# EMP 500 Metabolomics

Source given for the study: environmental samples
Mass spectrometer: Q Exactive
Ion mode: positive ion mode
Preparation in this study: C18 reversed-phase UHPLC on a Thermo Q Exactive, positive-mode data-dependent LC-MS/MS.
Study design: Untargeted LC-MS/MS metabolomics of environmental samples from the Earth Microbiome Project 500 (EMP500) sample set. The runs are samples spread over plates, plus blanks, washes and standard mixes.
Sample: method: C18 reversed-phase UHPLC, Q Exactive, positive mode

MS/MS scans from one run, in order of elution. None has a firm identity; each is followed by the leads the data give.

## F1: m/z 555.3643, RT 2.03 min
{"peak_mz": [58.0657,84.0810,86.0964,123.1170,140.1438,159.0649,166.1594,202.1079,216.1232,298.2018,341.2426,423.3253,516.8975,555.3635], "h": [92,55,7,59,100,24,13,9,70,24,56,11,8,88], "label": ["C3H8N+","C5H10N+","C5H12N+","C9H15+","C9H18N+","C7H11O4+","C11H20N+","C9H16NO4+","C10H18NO4+","C16H28NO4+","C18H33N2O4+","","","C29H51N2O8+ precursor"]}
Annotation?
Ion C29H51N2O8+, likely [M+H]+ of C29H50N2O8; structure open. Confidence 0.87.

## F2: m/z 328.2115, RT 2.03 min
{"peak_mz": [62.0605,81.0701,84.0811,102.0914,123.1169,128.1073,328.2126], "h": [6,5,4,100,23,4,38], "label": ["C2H8NO+","C6H9+","","C5H12NO+","C9H15+","","C17H30NO5+ precursor"]}
What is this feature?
Ion formula C17H30NO5+; adduct and structure open. Class: Fatty Acyls. This scan alone may not settle the call. Confidence 0.96.

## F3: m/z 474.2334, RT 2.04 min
{"peak_mz": [81.0701,84.0809,99.0441,102.0914,115.0390,123.1169,159.0654,203.0552,216.1234,220.0820,260.1128,261.1169,286.1284,474.2337], "h": [14,11,10,11,9,41,14,24,59,5,100,6,4,44], "label": ["C6H9+","C5H10N+","C5H7O2+","C5H12NO+","C5H7O3+","C9H15+","C7H11O4+","C8H11O6+","C10H18NO4+","C8H14NO6+","C11H18NO6+","","","C22H36NO10+ precursor"]}
Annotation?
Ion formula probably C22H36NO10+. Confidence 0.70.

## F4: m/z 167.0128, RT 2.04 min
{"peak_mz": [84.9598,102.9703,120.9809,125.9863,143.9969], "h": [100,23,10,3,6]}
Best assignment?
Reads as calcium adduct ion (CaC5H7N2O2+). Confidence 0.89.

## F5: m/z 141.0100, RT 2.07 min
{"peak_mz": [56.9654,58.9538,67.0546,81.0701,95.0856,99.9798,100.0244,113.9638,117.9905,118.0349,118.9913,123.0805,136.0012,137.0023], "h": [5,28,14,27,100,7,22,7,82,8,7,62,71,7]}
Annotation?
Unassigned.

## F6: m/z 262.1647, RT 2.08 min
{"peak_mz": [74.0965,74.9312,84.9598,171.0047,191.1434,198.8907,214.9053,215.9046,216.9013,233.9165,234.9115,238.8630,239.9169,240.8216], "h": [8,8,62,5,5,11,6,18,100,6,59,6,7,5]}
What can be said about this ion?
Ion formula C12H24NO5+; adduct and structure open. This scan alone may not settle the call.

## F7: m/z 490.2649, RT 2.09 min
{"peak_mz": [81.0701,84.0810,87.0442,89.0599,123.1169,133.0861,159.0653,177.1122,216.1236,244.1185,258.1340,276.1440,473.2973,490.2640], "h": [6,5,14,100,17,65,4,18,17,9,20,26,4,14], "label": ["C6H9+","C5H10N+","C4H7O2+","C4H9O2+","C9H15+","C6H13O3+","","C8H17O4+","C10H18NO4+","C11H18NO5+","C12H20NO5+","C12H22NO6+","","C23H40NO10+ precursor"]}
Annotation?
Ion formula probably C23H40NO10+. Confidence 0.82.

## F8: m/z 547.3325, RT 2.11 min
{"peak_mz": [87.0441,89.0598,131.0702,133.0861,177.1124], "h": [10,100,3,53,11], "label": ["C4H7O2+","C4H9O2+","","C6H13O3+","C8H17O4+"]}
Identity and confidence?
Likely dodecaethylene glycol, OCCOCCOCCOCCOCCOCCOCCOCCOCCOCCOCCOCCO (C24H50O13, [M+H]+). Confidence 0.84.
Chance of each structure for C24H50O13 [M+H]+: dodecaethylene glycol, OCCOCCOCCOCCOCCOCCOCCOCCOCCOCCOCCOCCO (0.84); other (0.16)

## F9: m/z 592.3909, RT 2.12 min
{"peak_mz": [86.0964,87.0443,89.0598,103.0393,131.0705,133.0861,170.1284,177.1122,182.1060,266.8766,492.4125,547.3284,592.3922], "h": [3,19,100,18,4,84,3,23,3,4,4,6,5], "label": ["","C4H7O2+","C4H9O2+","C4H7O3+","","C6H13O3+","","C8H17O4+","","","","","C26H58NO13+ precursor"]}
Annotation?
Ion C26H58NO13+, likely [M+NH4]+ of C26H54O13; structure open. Class: Organooxygen compounds. Confidence 0.76.
Chance of each structure for C26H54O13 [M+NH4]+: CCOCCOCCOCCOCCOCCOCCOCCOCCOCCOCCOCCOCCO (0.43); OCCOCCOCCOCCOCCOCCCCOCCOCCOCCOCCOCCOCCO (0.05); other (0.52)

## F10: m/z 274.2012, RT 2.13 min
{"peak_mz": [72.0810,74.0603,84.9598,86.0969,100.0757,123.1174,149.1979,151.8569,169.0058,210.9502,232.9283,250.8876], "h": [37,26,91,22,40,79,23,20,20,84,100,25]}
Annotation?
Ion formula probably C14H28NO4+. This scan alone may not settle the call.

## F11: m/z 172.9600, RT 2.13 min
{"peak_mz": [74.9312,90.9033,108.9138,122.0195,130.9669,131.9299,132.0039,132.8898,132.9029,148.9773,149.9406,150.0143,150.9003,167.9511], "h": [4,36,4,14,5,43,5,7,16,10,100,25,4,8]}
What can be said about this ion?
Likely inorganic or metal-containing ion. Confidence 0.80.

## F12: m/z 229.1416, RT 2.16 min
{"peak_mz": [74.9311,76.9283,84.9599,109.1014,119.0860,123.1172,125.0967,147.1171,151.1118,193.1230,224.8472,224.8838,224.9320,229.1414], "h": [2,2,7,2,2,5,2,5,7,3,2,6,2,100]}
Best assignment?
Unassigned.

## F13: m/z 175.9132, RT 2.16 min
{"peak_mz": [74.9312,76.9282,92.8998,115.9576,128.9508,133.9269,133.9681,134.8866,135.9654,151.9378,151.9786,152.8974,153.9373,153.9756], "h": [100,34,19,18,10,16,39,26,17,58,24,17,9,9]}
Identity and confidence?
Likely inorganic or metal-containing ion. Confidence 0.80.

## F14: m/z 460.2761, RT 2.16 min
{"peak_mz": [59.0497,81.0702,87.0443,89.0599,102.0915,103.0754,123.1169,128.1069,131.0703,133.0861,147.1021,177.1124,191.1280,260.1491], "h": [13,5,18,100,61,8,14,5,6,59,8,16,6,6], "label": ["C3H7O+","C6H9+","C4H7O2+","C4H9O2+","","C5H11O2+","C9H15+","","C6H11O3+","C6H13O3+","C7H15O3+","C8H17O4+","C9H19O4+",""]}
Annotation?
Ion formula probably C19H42NO11+. Confidence 0.81.

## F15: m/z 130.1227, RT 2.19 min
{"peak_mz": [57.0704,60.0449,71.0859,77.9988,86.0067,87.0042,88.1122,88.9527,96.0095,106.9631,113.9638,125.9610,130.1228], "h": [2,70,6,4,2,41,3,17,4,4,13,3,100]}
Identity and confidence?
Ion formula probably C7H16NO+.
